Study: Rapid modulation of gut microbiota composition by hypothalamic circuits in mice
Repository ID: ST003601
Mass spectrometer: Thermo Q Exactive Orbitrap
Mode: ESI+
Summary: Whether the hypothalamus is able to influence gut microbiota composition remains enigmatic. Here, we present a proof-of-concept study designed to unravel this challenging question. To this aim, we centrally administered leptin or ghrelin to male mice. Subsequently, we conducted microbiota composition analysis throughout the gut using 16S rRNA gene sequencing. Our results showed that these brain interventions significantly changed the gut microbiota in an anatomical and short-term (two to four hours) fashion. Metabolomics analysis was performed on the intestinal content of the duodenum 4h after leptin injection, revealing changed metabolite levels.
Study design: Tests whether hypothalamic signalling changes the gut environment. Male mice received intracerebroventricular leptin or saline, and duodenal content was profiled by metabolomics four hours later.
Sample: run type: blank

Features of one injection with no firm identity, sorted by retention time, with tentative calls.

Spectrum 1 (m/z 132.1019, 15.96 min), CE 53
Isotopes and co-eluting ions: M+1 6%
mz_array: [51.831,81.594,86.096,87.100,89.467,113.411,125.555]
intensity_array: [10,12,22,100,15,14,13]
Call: Neutral losses: CH2O2 to 86.096. C6H14NO2+; most likely C6H13NO2 as [M+H]+. No structure assigned. Much of the strong signal is not assigned to this ion.

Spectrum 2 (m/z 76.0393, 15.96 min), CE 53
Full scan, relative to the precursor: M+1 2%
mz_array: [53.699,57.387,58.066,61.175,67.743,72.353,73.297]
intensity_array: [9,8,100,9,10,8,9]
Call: Composition C2H6NO2+; not identified further. This scan alone may not settle the call. Much of the strong signal is not assigned to this ion.

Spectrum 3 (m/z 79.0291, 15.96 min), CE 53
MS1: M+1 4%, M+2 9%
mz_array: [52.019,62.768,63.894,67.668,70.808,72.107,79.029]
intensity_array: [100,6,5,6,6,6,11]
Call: Neutral losses: HCN to 52.019. C4H3N2+; most likely C4H2N2 as [M+H]+. No structure assigned. This scan alone may not settle the call.

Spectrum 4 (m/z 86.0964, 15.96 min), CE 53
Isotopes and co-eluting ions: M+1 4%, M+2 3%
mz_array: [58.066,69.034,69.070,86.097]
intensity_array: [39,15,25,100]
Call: Neutral losses: NH3 to 69.070, C2H4 to 58.066. Assigned ions: 69.070 C5H9+, 58.066 C3H8N+. C5H12N+; most likely C5H11N as [M+H]+. No structure assigned.
Chance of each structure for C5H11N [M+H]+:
Piperidine, C1CCNCC1: 0.10
3-methylbutan-1-imine, CC(C)CC=N: 0.10
2-methylbutan-1-imine, CCC(C)C=N: 0.04
none of these: 0.76

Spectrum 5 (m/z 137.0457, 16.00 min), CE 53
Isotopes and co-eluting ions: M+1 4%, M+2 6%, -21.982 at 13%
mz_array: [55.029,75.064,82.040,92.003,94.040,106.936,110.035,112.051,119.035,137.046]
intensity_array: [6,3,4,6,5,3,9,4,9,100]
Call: Neutral losses: H2O to 119.035, HCN to 110.035, HNCO to 94.040. [M+H]+ of C5H4N4O, probably Hypoxanthine, Oc1ncnc2nc[nH]c12. Class: Imidazopyrimidines.
Chance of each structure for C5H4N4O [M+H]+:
Hypoxanthine, Oc1ncnc2nc[nH]c12: 0.75
Allopurinol, Oc1ncnc2n[nH]cc12: 0.05
none of these: 0.20

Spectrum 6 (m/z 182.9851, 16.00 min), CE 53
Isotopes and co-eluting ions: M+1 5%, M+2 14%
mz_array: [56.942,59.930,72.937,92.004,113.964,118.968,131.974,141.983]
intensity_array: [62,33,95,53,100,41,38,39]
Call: Reads as inorganic or metal-containing ion.

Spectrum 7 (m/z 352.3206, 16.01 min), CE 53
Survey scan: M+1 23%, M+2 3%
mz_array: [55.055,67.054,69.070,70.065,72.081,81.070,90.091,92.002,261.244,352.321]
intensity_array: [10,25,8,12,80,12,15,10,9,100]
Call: Main product ions: 90.091 C4H12NO+, 81.070 C6H9+, 72.081 C4H10N+, 70.065 C4H8N+, 67.054 C5H7+, 55.055 C4H7+. [M+H]+ of C22H41NO2; a weak lead is 2-(dimethylamino)ethyl (9Z,12Z)-octadeca-9,12-dienoate, CCCCCC=CCC=CCCCCCCCC(=O)OCCN(C)C or something close to it. Class: Fatty Acyls.
Chance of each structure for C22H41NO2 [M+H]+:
2-(dimethylamino)ethyl (9Z,12Z)-octadeca-9,12-dienoate, CCCCCC=CCC=CCCCCCCCC(=O)OCCN(C)C: 0.54
N-(1-hydroxybutan-2-yl)octadeca-9,12-dienamide, CCCCCC=CCC=CCCCCCCCC(=O)NC(CC)CO: 0.05
none of these: 0.41

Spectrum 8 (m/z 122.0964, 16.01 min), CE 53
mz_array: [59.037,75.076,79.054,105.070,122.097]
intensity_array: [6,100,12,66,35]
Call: Neutral losses: NH3 to 105.070. Main product ions: 105.070 C8H9+, 79.054 C6H7+. Composition C8H12N+; not identified further. The spectrum may be mixed.

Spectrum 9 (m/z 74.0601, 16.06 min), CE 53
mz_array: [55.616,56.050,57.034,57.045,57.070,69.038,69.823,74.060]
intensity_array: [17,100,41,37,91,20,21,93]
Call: Neutral losses: NH3 to 57.034, H2O to 56.050. Composition C3H8NO+; not identified further. This scan alone may not settle the call. The spectrum may be mixed.

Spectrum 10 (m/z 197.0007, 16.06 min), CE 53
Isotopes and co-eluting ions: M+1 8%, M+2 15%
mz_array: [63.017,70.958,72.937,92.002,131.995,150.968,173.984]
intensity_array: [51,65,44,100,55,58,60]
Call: Reads as inorganic or metal-containing ion. This scan alone may not settle the call.

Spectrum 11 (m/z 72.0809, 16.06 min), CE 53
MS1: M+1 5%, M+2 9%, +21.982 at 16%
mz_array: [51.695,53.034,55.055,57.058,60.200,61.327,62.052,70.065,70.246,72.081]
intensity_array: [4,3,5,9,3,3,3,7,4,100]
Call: Neutral losses: NH3 to 55.055. Composition C4H10N+; not identified further. May be an in-source fragment.

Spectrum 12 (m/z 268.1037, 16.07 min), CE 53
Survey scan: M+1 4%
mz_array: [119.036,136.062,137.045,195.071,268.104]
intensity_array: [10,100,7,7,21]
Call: Neutral losses: C5H8O4 to 136.062. Main product ions: 137.045 C5H5N4O+, 136.062 C5H6N5+, 119.036 C5H3N4+. [M+H]+ of C10H13N5O4, probably Adenosine, Nc1ncnc2c1ncn2C1OC(CO)C(O)C1O. Class: Purine nucleosides.
Chance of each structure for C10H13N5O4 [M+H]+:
Adenosine, Nc1ncnc2c1ncn2C1OC(CO)C(O)C1O: 0.84
none of these: 0.16

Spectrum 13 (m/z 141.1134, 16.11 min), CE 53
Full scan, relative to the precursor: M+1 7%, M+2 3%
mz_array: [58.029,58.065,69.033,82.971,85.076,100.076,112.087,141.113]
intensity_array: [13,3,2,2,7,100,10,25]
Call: Main product ions: 112.087 C5H10N3+, 85.076 C4H9N2+. Composition C6H13N4+; not identified further.

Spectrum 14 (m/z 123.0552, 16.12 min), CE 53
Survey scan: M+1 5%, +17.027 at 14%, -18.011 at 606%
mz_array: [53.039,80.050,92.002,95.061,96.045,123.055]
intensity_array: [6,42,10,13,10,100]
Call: Neutral losses: HCN to 96.045, CO to 95.061, HNCO to 80.050. [M+H]+ of C6H6N2O, probably Nicotinamide, NC(=O)c1cccnc1. Class: Pyridines and derivatives.
Chance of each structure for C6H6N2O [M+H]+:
Nicotinamide, NC(=O)c1cccnc1: 0.89
Isonicotinamide, NC(=O)c1ccncc1: 0.04
none of these: 0.07

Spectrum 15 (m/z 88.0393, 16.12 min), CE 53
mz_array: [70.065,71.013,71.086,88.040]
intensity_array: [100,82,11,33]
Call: Neutral losses: NH3 to 71.013. Composition C3H6NO2+; not identified further. The spectrum may be mixed.

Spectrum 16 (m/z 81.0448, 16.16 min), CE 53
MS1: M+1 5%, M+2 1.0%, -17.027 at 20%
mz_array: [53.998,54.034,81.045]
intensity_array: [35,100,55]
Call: Neutral losses: HCN to 54.034. C4H5N2+; most likely C4H4N2 as [M+H]+. No structure assigned.
Chance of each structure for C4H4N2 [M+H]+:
Pyrimidine, c1cncnc1: 0.29
Pyridazine, c1ccnnc1: 0.07
Pyrazine, c1cnccn1: 0.07
none of these: 0.57

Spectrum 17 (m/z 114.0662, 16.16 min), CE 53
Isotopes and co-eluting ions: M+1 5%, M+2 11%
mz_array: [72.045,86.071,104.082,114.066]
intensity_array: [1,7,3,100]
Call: Neutral losses: CO to 86.071. [M+H]+ of C4H7N3O, probably Creatinine, CN1CC(=O)NC1=N.
Chance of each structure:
Creatinine, CN1CC(=O)NC1=N as [M+H]+: 0.71
Creatine, CN(CC(=O)O)C(=N)N as [M+H-H2O]+: 0.05
none of these: 0.24

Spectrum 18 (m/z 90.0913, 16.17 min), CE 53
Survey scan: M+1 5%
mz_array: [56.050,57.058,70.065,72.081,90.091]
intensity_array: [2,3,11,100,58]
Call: Neutral losses: H2O to 72.081. [M+H]+ of C4H11NO, probably Dimethylethanolamine, CN(C)CCO. Class: Organonitrogen compounds.
Chance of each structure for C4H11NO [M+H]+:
Dimethylethanolamine, CN(C)CCO: 0.77
none of these: 0.23

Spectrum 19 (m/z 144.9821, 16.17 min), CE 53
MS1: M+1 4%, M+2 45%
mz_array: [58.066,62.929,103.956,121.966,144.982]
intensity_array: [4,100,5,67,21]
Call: Reads as inorganic or metal-containing ion.

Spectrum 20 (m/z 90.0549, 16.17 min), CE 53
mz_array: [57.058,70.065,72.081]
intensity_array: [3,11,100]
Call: Composition C3H8NO2+; not identified further. Much of the strong signal is not assigned to this ion. The spectrum may be mixed.

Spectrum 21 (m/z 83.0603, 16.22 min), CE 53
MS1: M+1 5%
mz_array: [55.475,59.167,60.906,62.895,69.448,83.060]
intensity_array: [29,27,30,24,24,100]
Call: Composition C4H7N2+; not identified further. This scan alone may not settle the call. Much of the strong signal is not assigned to this ion.

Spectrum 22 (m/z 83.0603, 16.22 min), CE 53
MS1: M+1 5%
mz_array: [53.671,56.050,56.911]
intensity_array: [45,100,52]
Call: Neutral losses: HCN to 56.050. C4H7N2+; most likely C4H6N2 as [M+H]+. No structure assigned.
Chance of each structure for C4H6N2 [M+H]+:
Fomepizole, Cc1cn[nH]c1: 0.17
4-methylimidazole, Cc1cnc[nH]1: 0.05
none of these: 0.78

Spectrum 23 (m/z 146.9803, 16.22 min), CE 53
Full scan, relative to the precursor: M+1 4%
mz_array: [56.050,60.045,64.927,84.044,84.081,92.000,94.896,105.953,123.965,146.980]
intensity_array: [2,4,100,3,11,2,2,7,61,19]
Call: Reads as inorganic or metal-containing ion.

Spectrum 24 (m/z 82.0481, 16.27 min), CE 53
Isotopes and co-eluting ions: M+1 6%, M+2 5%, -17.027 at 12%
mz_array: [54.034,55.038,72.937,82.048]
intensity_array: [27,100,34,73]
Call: Neutral losses: HCN to 55.038. Composition C4H5N2+; not identified further. What was isolated is the M+1 isotope of that ion.

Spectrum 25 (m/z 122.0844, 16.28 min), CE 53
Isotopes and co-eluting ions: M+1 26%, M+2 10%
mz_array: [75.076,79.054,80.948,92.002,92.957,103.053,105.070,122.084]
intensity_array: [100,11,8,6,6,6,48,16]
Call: No confident match or formula.

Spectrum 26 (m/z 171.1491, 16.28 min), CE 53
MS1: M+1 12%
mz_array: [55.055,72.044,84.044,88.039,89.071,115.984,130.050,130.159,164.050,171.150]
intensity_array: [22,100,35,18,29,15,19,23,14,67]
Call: [M+H]+ of C9H18N2O; best candidate, uncertain: 3-Cyclohexyl-1,1-dimethylurea, CN(C)C(=O)NC1CCCCC1.
Chance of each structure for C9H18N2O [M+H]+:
3-Cyclohexyl-1,1-dimethylurea, CN(C)C(=O)NC1CCCCC1: 0.59
N,N,4,4,6-pentamethyl-5,6-dihydro-1,3-oxazin-2-amine, CC1CC(C)(C)N=C(N(C)C)O1: 0.10
none of these: 0.31

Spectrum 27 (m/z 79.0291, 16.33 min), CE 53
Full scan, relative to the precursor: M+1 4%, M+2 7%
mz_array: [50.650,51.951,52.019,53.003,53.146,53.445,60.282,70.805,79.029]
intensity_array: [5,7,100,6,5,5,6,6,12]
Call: Neutral losses: HCN to 52.019. C4H3N2+; most likely C4H2N2 as [M+H]+. No structure assigned.

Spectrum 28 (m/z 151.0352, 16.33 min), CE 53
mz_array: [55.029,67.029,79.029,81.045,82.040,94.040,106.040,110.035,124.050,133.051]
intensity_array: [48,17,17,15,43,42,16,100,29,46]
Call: Unknown. The spectrum may be mixed.

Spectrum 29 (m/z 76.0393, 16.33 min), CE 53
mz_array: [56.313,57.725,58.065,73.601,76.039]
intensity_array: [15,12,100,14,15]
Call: Composition C2H6NO2+; not identified further. This scan alone may not settle the call. Much of the strong signal is not assigned to this ion.

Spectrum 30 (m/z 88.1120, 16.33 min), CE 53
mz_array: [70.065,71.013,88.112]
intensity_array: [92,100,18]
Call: Composition C5H14N+; not identified further. The spectrum may be mixed.
